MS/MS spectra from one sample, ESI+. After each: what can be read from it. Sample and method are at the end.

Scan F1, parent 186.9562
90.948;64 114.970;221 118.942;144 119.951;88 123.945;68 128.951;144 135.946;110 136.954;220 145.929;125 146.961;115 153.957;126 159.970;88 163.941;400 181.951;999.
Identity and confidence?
Reads as inorganic or metal-containing ion. Observed at 10.4 min.

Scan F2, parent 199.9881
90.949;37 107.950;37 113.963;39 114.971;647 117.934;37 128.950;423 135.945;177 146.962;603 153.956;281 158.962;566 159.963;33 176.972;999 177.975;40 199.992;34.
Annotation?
Reads as inorganic or metal-containing ion. Observed at 10.4 min.

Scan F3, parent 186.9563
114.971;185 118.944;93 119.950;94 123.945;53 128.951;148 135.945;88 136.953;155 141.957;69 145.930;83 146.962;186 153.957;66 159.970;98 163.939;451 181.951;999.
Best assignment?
Reads as inorganic or metal-containing ion. Observed at 10.4 min.

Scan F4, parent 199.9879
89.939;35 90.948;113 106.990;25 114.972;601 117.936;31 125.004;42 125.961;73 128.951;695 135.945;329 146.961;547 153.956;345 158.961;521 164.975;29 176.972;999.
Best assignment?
Reads as inorganic or metal-containing ion. Observed at 10.4 min.

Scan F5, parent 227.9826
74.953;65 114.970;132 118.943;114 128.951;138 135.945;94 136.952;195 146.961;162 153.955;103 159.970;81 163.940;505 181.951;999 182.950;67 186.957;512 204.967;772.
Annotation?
Reads as inorganic or metal-containing ion. Observed at 10.4 min.

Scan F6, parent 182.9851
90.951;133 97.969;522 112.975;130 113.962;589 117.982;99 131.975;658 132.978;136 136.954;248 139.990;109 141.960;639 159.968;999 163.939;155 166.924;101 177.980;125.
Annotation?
Reads as inorganic or metal-containing ion. Observed at 10.4 min.

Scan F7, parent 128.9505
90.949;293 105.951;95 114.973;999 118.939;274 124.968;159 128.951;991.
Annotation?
The ion is C2H3Cl2O2+. A better scan would help confirm this. Much of the strong signal is not assigned to this ion. Observed at 10.4 min.

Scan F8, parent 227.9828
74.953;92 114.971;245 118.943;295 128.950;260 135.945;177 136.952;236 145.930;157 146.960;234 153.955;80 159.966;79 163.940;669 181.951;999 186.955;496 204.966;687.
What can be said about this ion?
Reads as inorganic or metal-containing ion. Observed at 10.4 min.

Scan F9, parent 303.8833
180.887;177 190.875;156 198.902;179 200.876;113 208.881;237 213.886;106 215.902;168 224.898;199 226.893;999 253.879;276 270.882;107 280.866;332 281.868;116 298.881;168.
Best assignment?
Reads as inorganic or metal-containing ion. Observed at 10.4 min.

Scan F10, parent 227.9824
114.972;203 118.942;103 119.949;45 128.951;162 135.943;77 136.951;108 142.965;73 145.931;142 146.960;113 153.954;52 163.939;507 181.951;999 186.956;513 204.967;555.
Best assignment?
Reads as inorganic or metal-containing ion. Observed at 10.4 min.

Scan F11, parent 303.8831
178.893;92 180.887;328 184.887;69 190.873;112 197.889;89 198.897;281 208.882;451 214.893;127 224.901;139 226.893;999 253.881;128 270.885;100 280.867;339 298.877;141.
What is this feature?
Reads as inorganic or metal-containing ion. Observed at 10.4 min.

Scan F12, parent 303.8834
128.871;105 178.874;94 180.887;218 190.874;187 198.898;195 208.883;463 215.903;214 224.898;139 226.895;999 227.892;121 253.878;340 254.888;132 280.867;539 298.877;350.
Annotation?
Reads as inorganic or metal-containing ion. Observed at 10.4 min.

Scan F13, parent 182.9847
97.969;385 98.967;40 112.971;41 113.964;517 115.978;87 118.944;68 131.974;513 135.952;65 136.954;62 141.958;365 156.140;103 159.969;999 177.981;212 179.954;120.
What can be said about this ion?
Reads as inorganic or metal-containing ion. Observed at 10.5 min.

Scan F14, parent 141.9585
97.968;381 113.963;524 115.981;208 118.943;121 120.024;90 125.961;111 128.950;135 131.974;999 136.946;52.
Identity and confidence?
Reads as inorganic or metal-containing ion. Observed at 10.5 min.

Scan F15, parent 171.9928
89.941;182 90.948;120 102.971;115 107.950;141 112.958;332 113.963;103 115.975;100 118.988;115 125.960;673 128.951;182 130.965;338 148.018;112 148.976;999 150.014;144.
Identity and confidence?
Reads as inorganic or metal-containing ion. Observed at 10.5 min.

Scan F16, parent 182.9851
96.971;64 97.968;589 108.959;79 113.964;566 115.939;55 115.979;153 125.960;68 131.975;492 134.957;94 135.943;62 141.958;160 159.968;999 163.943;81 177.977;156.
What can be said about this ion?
Reads as inorganic or metal-containing ion. Observed at 10.5 min.

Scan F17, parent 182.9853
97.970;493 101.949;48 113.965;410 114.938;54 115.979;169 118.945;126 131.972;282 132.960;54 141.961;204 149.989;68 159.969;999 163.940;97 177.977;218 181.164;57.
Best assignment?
Reads as inorganic or metal-containing ion. Observed at 10.5 min.

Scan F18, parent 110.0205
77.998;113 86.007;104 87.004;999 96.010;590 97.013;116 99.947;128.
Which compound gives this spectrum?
Reads as magnesium adduct ion (MgC2H4N3O+). A better scan would help confirm this. Observed at 10.5 min.

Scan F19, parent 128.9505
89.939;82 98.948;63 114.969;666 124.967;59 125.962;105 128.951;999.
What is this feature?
Tentative composition C2H3Cl2O2+. Observed at 10.5 min.

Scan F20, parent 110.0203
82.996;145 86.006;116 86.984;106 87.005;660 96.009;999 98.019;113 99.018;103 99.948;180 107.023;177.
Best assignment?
Reads as magnesium adduct ion (MgC2H4N3O+). A better scan would help confirm this. Observed at 10.5 min.

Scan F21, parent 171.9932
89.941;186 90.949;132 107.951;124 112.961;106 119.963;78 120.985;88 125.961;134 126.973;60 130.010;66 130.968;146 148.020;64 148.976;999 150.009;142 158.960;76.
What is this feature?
Reads as inorganic or metal-containing ion. Observed at 10.5 min.

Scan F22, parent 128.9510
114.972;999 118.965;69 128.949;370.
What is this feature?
Reads as inorganic or metal-containing ion. Observed at 10.5 min.

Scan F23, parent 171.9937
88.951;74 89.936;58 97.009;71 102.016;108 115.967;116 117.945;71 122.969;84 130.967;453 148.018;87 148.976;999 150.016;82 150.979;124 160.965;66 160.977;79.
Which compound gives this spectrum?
Reads as inorganic or metal-containing ion. Observed at 10.5 min.

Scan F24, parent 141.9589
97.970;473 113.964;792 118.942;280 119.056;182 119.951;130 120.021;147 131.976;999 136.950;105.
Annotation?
Reads as inorganic or metal-containing ion. Observed at 10.5 min.

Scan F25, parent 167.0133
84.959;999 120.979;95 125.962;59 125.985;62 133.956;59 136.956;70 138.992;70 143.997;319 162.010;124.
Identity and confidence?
Reads as inorganic or metal-containing ion. Observed at 10.6 min.

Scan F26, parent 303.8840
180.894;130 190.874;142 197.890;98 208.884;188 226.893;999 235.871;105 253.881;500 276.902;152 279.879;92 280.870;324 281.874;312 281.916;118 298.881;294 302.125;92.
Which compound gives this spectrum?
Reads as inorganic or metal-containing ion. Observed at 10.6 min.

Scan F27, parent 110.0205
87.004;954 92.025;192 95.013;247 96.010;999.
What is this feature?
Reads as magnesium adduct ion (MgC2H4N3O+). A better scan would help confirm this. Observed at 10.6 min.

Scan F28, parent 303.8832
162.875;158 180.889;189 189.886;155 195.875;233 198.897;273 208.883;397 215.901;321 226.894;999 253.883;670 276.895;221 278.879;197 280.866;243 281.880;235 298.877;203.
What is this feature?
Reads as inorganic or metal-containing ion. Observed at 10.6 min.

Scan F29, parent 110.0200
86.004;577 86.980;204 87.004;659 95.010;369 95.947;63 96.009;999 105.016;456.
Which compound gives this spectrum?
Reads as magnesium adduct ion (MgC2H4N3O+). A better scan would help confirm this. Observed at 10.7 min.

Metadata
Source: Homo sapiens
Mass spectrometer: maXis
Study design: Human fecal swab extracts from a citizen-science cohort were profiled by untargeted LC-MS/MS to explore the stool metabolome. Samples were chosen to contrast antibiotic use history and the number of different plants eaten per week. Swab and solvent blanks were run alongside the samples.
Material: feces (swab extract)
Extract: 90% ethanol
Dataset: AMG 500 09202016
Accession: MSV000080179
